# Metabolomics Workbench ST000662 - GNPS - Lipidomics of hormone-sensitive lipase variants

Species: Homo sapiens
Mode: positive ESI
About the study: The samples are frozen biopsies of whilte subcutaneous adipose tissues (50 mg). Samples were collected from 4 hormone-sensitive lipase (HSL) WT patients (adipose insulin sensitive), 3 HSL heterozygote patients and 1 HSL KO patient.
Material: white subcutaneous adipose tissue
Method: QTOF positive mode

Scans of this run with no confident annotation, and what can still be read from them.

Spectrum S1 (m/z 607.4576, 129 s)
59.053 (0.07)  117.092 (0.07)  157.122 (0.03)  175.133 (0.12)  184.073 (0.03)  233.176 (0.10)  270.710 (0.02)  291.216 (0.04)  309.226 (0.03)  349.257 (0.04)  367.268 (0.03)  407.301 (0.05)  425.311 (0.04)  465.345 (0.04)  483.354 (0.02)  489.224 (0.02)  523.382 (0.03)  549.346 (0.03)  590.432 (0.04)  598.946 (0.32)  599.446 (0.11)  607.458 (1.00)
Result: Precursor loses NH3 to 590.432. Fragments with one fitting formula: 117.092 C6H13O2+. No formula scored well. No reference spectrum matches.

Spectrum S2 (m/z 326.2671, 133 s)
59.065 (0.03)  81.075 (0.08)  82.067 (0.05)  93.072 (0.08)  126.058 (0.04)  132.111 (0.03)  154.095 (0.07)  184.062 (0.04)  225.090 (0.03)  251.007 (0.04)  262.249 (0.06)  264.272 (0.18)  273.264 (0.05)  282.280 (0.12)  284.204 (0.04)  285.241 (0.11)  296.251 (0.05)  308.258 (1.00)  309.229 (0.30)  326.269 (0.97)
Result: Precursor loses H2O to 308.258. Best ion formula, uncertain: C19H36NO3+. This scan alone may not settle the call. Confidence 0.75.

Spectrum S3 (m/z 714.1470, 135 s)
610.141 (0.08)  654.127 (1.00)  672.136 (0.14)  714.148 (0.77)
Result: Precursor loses C2H2O to 672.136, C2H4O2 to 654.127. No formula scored well. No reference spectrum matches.

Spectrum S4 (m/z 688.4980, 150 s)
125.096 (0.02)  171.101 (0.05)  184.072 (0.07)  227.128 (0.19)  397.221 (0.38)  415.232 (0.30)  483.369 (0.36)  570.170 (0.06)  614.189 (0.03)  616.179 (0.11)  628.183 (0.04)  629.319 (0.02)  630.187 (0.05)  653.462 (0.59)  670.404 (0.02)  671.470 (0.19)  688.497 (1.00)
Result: Precursor loses NH3 to 671.470, H2O + NH3 to 653.462. Fragments: 653.462 C37H65O9+, 483.369 C28H51O6+, 415.232 C21H35O8+. Best ion formula, uncertain: C37H70NO10+.

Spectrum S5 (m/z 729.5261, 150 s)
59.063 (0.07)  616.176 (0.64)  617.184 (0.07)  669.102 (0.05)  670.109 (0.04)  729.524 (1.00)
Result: Ion formula C39H73N2O10+; adduct and structure open. This ion alone may not settle the call.

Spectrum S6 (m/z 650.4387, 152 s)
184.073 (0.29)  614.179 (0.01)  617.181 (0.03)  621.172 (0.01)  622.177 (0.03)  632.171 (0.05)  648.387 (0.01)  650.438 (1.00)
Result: Probably PC 25:1;O, C33H64NO9P, as [M+H]+. Confidence 0.81.

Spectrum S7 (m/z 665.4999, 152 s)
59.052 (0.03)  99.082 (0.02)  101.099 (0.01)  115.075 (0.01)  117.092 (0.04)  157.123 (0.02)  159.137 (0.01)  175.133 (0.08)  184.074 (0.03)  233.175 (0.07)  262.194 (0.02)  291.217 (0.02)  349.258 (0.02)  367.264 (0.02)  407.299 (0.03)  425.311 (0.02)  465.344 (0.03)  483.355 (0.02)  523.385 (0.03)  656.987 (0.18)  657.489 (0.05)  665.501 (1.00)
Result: Fragments with one fitting formula: 157.123 C9H17O2+, 117.092 C6H13O2+. No formula scored well. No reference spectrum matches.

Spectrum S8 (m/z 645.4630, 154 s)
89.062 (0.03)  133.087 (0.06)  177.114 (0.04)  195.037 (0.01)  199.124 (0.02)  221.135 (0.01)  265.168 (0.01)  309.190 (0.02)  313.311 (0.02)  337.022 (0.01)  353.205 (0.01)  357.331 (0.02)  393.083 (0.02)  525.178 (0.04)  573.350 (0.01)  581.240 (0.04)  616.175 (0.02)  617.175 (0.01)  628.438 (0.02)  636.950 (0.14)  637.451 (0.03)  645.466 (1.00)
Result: Precursor loses NH3 to 628.438. Fragments with one fitting formula: 133.087 C6H13O3+. No formula scored well. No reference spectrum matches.

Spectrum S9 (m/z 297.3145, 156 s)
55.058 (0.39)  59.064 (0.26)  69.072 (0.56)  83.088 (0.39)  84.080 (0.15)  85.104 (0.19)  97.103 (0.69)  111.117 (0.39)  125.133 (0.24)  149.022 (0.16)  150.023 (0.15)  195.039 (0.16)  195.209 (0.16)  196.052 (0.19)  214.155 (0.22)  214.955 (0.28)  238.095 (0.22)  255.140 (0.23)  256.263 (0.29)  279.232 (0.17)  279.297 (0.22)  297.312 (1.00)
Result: Fragments with one fitting formula: 125.133 C9H17+, 111.117 C8H15+, 84.080 C5H10N+. No formula scored well. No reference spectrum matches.

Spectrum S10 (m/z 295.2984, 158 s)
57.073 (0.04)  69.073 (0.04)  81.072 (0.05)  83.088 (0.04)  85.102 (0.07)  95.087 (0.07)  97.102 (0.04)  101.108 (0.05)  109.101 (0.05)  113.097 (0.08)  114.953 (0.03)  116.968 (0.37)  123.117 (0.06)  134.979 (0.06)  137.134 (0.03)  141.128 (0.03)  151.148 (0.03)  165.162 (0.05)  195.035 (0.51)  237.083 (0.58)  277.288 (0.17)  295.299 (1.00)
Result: Precursor loses H2O to 277.288. Fragments with one fitting formula: 123.117 C9H15+, 109.101 C8H13+, 85.102 C6H13+. No formula scored well. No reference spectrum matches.

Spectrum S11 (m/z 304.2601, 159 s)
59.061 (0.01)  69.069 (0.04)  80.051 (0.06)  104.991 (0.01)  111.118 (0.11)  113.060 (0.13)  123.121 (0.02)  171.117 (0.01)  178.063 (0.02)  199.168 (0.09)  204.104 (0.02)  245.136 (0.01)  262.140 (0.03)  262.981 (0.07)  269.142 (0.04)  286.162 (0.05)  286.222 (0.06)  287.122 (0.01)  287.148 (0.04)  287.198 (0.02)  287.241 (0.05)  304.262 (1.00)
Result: Ion formula C18H35NNaO+; adduct and structure open. This ion alone may not settle the call.

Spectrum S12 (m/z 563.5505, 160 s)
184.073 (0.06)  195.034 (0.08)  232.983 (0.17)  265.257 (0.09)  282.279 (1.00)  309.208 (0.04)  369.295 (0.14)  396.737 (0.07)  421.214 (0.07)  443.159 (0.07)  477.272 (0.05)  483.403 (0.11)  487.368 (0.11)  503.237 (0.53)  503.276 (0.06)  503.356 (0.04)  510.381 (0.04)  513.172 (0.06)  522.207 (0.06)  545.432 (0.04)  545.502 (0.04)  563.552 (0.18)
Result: Ion formula C36H71N2O2+; adduct and structure open. This scan alone may not settle the call.

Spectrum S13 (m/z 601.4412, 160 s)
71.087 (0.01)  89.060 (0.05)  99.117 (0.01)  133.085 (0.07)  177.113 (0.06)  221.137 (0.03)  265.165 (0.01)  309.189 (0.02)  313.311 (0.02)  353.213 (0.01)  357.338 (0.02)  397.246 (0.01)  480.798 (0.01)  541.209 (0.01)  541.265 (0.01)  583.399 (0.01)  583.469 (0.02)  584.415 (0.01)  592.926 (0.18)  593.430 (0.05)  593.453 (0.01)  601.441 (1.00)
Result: Fragments with one fitting formula: 99.117 C7H15+, 89.060 C4H9O2+. No formula scored well. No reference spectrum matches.

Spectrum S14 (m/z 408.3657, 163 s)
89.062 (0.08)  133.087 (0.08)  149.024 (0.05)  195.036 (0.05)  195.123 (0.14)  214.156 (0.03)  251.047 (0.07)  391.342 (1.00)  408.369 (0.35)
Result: Peaks explained: 391.342 C22H47O5+, 195.123 C8H19O5+. [M+NH4]+ of C22H46O5; a weak lead is 2-[2-[2-(2-tetradecoxyethoxy)ethoxy]ethoxy]ethanol, CCCCCCCCCCCCCCOCCOCCOCCOCCO or something close to it. Likely class: Organooxygen compounds. Confidence 0.59.
Chance of each structure for C22H46O5 [M+NH4]+: 2-[2-[2-(2-tetradecoxyethoxy)ethoxy]ethoxy]ethanol, CCCCCCCCCCCCCCOCCOCCOCCOCCO, p=0.59 | not listed, p=0.41

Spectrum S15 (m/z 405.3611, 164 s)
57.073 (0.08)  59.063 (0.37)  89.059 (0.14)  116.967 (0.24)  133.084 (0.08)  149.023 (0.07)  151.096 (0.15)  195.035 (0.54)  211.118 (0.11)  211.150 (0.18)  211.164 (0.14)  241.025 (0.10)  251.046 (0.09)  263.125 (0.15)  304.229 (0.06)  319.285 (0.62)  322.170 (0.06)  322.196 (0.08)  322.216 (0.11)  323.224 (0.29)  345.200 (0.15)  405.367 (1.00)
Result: Fragments with one fitting formula: 89.059 C4H9O2+. No formula scored well. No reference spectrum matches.

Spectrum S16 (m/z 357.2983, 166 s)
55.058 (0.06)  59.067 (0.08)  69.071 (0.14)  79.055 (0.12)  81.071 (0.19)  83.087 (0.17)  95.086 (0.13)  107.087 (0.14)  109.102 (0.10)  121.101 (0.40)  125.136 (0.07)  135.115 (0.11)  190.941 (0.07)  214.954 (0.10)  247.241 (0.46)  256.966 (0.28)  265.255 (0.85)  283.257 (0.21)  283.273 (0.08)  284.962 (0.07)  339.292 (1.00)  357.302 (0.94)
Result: Ion formula C21H41O4+; adduct and structure open. This scan alone may not settle the call.

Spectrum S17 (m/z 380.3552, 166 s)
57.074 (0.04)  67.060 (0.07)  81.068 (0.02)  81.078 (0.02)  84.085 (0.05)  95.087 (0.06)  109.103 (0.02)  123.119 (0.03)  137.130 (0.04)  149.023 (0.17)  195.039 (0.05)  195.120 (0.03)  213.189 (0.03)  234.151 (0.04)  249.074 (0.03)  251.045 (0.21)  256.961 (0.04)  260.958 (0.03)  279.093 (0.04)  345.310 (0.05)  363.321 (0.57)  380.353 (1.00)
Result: Best ion formula, uncertain: C24H46NO2+. This scan alone may not settle the call.

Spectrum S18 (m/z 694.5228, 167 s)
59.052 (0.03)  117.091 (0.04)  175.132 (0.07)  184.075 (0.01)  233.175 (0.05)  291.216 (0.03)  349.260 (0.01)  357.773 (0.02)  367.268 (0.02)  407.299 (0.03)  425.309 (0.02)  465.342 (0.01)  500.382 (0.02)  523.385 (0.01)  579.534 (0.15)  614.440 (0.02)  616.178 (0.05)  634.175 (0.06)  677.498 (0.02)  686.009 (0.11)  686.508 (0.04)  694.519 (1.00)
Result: Precursor loses NH3 to 677.498. No formula scored well. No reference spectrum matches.

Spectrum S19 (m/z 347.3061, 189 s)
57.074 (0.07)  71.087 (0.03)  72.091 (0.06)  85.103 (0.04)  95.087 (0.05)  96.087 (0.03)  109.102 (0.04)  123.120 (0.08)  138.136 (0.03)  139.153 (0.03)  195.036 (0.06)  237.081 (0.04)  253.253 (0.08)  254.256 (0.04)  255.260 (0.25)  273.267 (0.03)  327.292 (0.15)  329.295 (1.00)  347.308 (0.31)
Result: Precursor loses H2O to 329.295. Best ion formula, uncertain: C20H41O4+. What was isolated is the M+2 isotope of that ion.

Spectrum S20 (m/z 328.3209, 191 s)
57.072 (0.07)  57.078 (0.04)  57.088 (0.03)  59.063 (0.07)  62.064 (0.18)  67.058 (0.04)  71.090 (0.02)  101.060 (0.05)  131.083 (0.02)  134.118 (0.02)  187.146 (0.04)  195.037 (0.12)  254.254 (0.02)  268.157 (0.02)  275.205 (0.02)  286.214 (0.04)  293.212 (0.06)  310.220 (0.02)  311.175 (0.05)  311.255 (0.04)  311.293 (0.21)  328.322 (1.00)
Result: Precursor loses NH3 to 311.293. Fragment formulas: 311.293 C20H39O2+, 134.118 C6H16NO2+, 101.060 C5H9O2+. [M+H]+ of C20H41NO2; a weak lead is NAE 18:0, CCCCCCCCCCCCCCCCCC(=O)NCCO or something close to it.

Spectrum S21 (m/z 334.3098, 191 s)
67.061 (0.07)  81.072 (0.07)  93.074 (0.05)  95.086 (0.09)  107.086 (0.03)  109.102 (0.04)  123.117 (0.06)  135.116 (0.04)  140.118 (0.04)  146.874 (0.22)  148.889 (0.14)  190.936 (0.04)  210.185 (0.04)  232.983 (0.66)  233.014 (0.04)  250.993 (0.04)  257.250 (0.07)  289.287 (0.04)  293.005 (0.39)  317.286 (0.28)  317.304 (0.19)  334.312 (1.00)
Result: Fragments: 317.286 C22H37O+, 123.117 C9H15+, 95.086 C7H11+. Best ion formula, uncertain: C22H40NO+. Some main peaks are unassigned, so the spectrum may be mixed.

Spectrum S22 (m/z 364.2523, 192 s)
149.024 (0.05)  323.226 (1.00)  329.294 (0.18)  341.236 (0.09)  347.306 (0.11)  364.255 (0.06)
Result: Tentative formulas, best first: C18H38NO4S+ (score 0.46, explains 40%). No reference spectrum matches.
